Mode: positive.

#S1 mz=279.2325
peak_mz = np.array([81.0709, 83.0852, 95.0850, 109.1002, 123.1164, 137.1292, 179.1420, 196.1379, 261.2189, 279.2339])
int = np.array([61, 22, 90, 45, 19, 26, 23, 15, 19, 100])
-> Small ions: 123.1164 C9H15+, 109.1002 C8H13+, 95.0850 C7H11+, 83.0852 C6H11+. Retention 5.6 min.

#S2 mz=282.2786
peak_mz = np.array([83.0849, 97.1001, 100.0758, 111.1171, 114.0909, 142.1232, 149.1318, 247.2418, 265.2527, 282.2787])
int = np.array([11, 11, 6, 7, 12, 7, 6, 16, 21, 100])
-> A weak lead: FA 18:1 amide, C18H35NO, [M+H]+. Confidence 0.52. Retention 5.9 min.
Peak assignments: 282.2787 C18H36NO+ (precursor); 265.2527 C18H33O+ loss of NH3; 247.2418 C18H31+ loss of H2O + NH3; 149.1318 C11H17+; 142.1232 C8H16NO+; 114.0909 C6H12NO+; 111.1171 C8H15+; 100.0758 C5H10NO+; 97.1001 C7H13+; 83.0849 C6H11+

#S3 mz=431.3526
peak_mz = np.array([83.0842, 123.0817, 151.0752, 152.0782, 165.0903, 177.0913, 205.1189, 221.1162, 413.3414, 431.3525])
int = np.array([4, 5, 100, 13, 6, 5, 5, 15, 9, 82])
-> Likely formula C28H46O3 ([M+H]+, ion C28H47O3+). Class: Prenol lipids. Confidence 0.83. Retention 5.3 min.
Chance of each structure for C28H46O3 [M+H]+: Cc1c(O)cc2c(c1C)OC(C)(C(=O)CCC(C)CCCC(C)CCCC(C)C)CC2 (in silico), p=8%; Cc1c(O)cc2c(c1C)OC(C)(CCCC(C)CCCC(C)CCCC(C)C)CC2=O, p=4%; something else, p=88%
Peak assignments: 413.3414 C28H45O2+ loss of H2O; 221.1162 C13H17O3+; 177.0913 C11H13O2+; 165.0903 C10H13O2+; 151.0752 C9H11O2+

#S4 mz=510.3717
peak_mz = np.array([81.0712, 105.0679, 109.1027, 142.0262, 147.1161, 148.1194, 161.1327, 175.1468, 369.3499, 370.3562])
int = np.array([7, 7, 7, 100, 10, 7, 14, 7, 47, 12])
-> [M+H]+ of C29H52NO4P; probably CC(C)CCCC(C)C1CCC2C3CC=C4CC(OP(=O)(O)OCCN)CCC4(C)C3CCC12C or a near isomer. Class: Steroids and steroid derivatives. Confidence 0.74. Retention 6.0 min.
Chance of each structure for C29H52NO4P [M+H]+: CC(C)CCCC(C)C1CCC2C3CC=C4CC(OP(=O)(O)OCCN)CCC4(C)C3CCC12C, p=34%; something else, p=66%
Peak assignments: 369.3499 C27H45+; 175.1468 C13H19+; 161.1327 C12H17+; 147.1161 C11H15+; 142.0262 C2H9NO4P+

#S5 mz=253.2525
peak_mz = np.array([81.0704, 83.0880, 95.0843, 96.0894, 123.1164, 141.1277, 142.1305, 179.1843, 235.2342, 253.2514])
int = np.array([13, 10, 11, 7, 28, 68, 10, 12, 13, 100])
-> Best ion formula, uncertain: C17H33O+. Confidence 0.78. Retention 5.1 min.
Chance of each structure for C17H32O [M+H]+: Siphonarienone, CCCC(C)CC(C)CC(C)C=C(C)C(=O)CC, p=35%; something else, p=65%
Peak assignments: 253.2514 C17H33O+ (precursor); 141.1277 C9H17O+; 123.1164 C9H15+; 95.0843 C7H11+; 81.0704 C6H9+

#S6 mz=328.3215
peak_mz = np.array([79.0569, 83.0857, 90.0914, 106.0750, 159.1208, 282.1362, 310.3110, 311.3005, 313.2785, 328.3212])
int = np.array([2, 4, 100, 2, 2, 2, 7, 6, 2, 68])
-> [M+H]+ of C20H41NO2; a weak lead is NAE 18:0, CCCCCCCCCCCCCCCCCC(=O)NCCO or something close to it. A better scan would help confirm this. Confidence 0.63. Retention 5.6 min.
Peak assignments: 328.3212 C20H42NO2+ (precursor); 90.0914 C4H12NO+; 83.0857 C6H11+

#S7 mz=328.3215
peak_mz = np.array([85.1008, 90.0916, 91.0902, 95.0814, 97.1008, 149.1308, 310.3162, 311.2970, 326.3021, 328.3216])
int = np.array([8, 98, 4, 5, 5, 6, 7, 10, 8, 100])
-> [M+H]+ of C20H41NO2; a weak lead is NAE 18:0, CCCCCCCCCCCCCCCCCC(=O)NCCO or something close to it. A better scan would help confirm this. Confidence 0.63. Retention 5.6 min.
Peak assignments: 328.3216 C20H42NO2+ (precursor); 97.1008 C7H13+; 90.0916 C4H12NO+; 85.1008 C6H13+

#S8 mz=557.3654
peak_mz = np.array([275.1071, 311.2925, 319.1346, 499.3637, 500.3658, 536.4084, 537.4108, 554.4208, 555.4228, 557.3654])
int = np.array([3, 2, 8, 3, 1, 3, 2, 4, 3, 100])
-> Ion formula C28H54NaO9+; adduct and structure open. A better scan would help confirm this. Retention 5.7 min.

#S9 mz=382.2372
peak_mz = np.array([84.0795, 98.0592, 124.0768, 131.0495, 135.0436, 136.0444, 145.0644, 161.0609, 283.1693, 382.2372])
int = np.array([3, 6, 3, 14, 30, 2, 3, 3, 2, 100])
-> [M+H]+ of C24H31NO3; a weak lead is O=C(C=CC=CCCCCCCC=Cc1ccc2c(c1)OCO2)N1CCCC1 or something close to it. Class: Benzodioxoles. Confidence 0.58. Retention 5.3 min.
Chance of each structure for C24H31NO3 [M+H]+: O=C(C=CC=CCCCCCCC=Cc1ccc2c(c1)OCO2)N1CCCC1, p=58%; CC(C)CNC(=O)C=CC=CCCCCC=CC=Cc1ccc2c(c1)OCO2 (in silico), p=3%; something else, p=39%
Peak assignments: 382.2372 C24H32NO3+ (precursor); 283.1693 C19H23O2+ loss of C5H9NO; 145.0644 C10H9O+; 135.0436 C8H7O2+; 131.0495 C9H7O+; 98.0592 C5H8NO+

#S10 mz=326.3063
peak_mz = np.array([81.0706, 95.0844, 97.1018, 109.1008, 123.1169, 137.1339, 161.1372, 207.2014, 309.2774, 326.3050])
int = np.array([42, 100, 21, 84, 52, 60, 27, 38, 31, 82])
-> Best ion formula, uncertain: C20H40NO2+. Confidence 0.52. Retention 5.4 min.
Peak assignments: 326.3050 C20H40NO2+ (precursor); 309.2774 C20H37O2+ loss of NH3; 123.1169 C9H15+; 109.1008 C8H13+; 97.1018 C7H13+; 95.0844 C7H11+; 81.0706 C6H9+

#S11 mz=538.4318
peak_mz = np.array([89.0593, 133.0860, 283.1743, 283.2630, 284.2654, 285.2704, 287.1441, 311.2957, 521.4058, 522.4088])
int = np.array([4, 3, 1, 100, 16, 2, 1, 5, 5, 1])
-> [M+NH4]+ of C28H56O8; probably CCCCCCCCCCCCCCCC(=O)OCCOCCOCCOCCOCCOCCO or a near isomer. Class: Fatty Acyls. Confidence 0.72. Retention 5.8 min.
Chance of each structure for C28H56O8 [M+NH4]+: CCCCCCCCCCCCCCCC(=O)OCCOCCOCCOCCOCCOCCO, p=72%; something else, p=28%
Peak assignments: 283.2630 C18H35O2+

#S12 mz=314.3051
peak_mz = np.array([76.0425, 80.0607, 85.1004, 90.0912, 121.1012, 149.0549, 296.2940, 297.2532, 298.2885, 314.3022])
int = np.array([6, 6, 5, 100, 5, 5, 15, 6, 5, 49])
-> [M+H]+ of C19H39NO2; a weak lead is Heptadecanoyl Ethanolamide, CCCCCCCCCCCCCCCCC(=O)NCCO or something close to it. Confidence 0.58. Retention 5.3 min.
Peak assignments: 314.3022 C19H40NO2+ (precursor); 296.2940 C19H38NO+ loss of H2O; 121.1012 C9H13+; 90.0912 C4H12NO+; 85.1004 C6H13+

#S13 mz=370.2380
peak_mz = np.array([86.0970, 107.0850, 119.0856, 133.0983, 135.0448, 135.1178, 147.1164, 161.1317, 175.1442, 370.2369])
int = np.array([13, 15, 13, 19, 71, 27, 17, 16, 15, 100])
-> Best ion formula, uncertain: C23H32NO3+. A better scan would help confirm this. Retention 5.2 min.

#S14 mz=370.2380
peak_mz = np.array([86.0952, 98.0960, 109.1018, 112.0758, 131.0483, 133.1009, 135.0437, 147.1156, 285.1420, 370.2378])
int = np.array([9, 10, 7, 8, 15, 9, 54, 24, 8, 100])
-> Best ion formula, uncertain: C23H32NO3+. Confidence 0.88. Retention 5.2 min.
Peak assignments: 370.2378 C23H32NO3+ (precursor); 147.1156 C11H15+; 135.0437 C8H7O2+; 133.1009 C10H13+; 131.0483 C9H7O+; 112.0758 C6H10NO+; 109.1018 C8H13+; 98.0960 C6H12N+; 86.0952 C5H12N+

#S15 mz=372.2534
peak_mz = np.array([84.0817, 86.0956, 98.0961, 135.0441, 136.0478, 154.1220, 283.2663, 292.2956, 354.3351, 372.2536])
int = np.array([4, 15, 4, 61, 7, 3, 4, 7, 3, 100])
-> Likely formula C23H33NO3 ([M+H]+, ion C23H34NO3+). Confidence 0.85. Retention 5.4 min.
Peak assignments: 372.2536 C23H34NO3+ (precursor); 154.1220 C9H16NO+; 135.0441 C8H7O2+; 98.0961 C6H12N+; 86.0956 C5H12N+

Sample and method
Sample origin: Homo sapiens
Acquired on: maXis
Method: maXis QTOF LC-MS
Treatment: diet with more than 30 types of plants
Title: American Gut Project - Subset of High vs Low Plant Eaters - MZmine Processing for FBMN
